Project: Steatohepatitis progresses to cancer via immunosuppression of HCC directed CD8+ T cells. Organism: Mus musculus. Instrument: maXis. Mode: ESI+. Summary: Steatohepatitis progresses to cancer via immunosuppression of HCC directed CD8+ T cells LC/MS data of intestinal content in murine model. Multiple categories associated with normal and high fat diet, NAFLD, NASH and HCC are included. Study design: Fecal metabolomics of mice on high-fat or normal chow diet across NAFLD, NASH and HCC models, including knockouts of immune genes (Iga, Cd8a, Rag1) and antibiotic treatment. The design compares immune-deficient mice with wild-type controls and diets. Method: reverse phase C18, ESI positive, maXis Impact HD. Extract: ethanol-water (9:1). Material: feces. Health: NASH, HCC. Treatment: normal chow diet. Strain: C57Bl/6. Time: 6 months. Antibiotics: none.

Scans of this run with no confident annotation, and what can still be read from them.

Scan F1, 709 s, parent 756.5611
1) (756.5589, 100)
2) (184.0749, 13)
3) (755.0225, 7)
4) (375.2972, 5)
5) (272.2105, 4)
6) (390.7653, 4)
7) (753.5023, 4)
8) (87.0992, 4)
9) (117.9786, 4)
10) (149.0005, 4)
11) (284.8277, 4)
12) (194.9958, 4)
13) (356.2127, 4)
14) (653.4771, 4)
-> Best ion formula, uncertain: C42H79NO8P+. This scan alone may not settle the call.

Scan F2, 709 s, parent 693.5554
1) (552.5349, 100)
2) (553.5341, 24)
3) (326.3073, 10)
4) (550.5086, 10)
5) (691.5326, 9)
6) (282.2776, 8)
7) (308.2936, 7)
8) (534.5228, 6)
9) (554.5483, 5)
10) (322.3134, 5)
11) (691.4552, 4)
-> Likely the lipid PE-Cer 35:0;O3 (C37H77N2O7P, [M+H]+). (p = 0.86).
Annotated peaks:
- 282.2776 C18H36NO+
- 308.2936 C20H38NO+
- 322.3134 C21H40NO+
- 326.3073 C20H40NO2+
- 534.5228 C35H68NO2+ loss of C2H10NO5P
- 552.5349 C35H70NO3+ loss of C2H8NO4P
- 554.5483 C35H72NO3+ loss of C2H6NO4P

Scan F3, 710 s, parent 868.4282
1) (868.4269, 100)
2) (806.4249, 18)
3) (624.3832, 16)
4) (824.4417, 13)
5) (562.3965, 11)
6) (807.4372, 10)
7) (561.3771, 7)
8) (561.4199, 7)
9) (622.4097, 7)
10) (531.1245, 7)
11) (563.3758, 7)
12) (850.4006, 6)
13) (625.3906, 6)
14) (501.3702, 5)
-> Losses from the precursor: CO2 to 824.4417.

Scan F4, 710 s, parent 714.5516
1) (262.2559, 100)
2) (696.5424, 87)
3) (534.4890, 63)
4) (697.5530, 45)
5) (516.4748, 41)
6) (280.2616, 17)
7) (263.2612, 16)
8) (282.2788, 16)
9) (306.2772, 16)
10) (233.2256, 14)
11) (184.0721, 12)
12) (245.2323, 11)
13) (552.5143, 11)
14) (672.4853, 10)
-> Best ion formula, uncertain: C40H76NO9+. (p = 0.86).
Annotated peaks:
- 233.2256 C17H29+
- 280.2616 C18H34NO+
- 282.2788 C18H36NO+
- 306.2772 C20H36NO+
- 516.4748 C34H62NO2+ loss of C6H14O7
- 534.4890 C34H64NO3+ loss of C6H12O6
- 552.5143 C38H66NO+ loss of C2H10O8
- 696.5424 C40H74NO8+ loss of H2O

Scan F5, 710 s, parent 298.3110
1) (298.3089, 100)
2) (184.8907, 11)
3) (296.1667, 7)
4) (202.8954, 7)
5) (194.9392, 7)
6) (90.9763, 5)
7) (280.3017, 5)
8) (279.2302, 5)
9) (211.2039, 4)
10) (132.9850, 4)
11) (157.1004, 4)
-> Best ion formula, uncertain: C19H40NO+.

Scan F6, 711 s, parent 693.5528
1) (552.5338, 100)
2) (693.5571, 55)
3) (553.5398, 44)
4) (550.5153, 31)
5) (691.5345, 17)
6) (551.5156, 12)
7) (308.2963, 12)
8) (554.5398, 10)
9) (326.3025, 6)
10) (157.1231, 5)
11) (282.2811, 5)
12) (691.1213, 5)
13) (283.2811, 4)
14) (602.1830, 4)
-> Tentatively the lipid PE-Cer 35:0;O3 (C37H77N2O7P, [M+H]+). (p = 0.93).
Annotated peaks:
- 157.1231 C9H17O2+
- 282.2811 C18H36NO+
- 308.2963 C20H38NO+
- 326.3025 C20H40NO2+
- 552.5338 C35H70NO3+ loss of C2H8NO4P
- 693.5571 C37H78N2O7P+ precursor

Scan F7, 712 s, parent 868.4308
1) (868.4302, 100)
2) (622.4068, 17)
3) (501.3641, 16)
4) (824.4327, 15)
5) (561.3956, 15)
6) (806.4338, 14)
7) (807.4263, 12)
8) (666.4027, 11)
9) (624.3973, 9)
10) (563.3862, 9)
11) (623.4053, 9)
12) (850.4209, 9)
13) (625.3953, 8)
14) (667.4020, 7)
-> Losses from the precursor: H2O to 850.4209.

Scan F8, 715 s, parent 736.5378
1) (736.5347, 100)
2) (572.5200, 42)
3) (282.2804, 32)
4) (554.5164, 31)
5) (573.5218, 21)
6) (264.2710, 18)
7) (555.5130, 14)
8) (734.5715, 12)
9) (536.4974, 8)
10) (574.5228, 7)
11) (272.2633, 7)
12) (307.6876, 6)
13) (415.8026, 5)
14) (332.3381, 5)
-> Best ion formula, uncertain: C42H74NO9+. This scan alone may not settle the call. (p = 0.69).
Annotated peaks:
- 264.2710 C18H34N+
- 282.2804 C18H36NO+
- 554.5164 C34H68NO4+ loss of C8H6O5
- 555.5130 C38H67O2+ loss of C4H7NO7
- 736.5347 C42H74NO9+ precursor
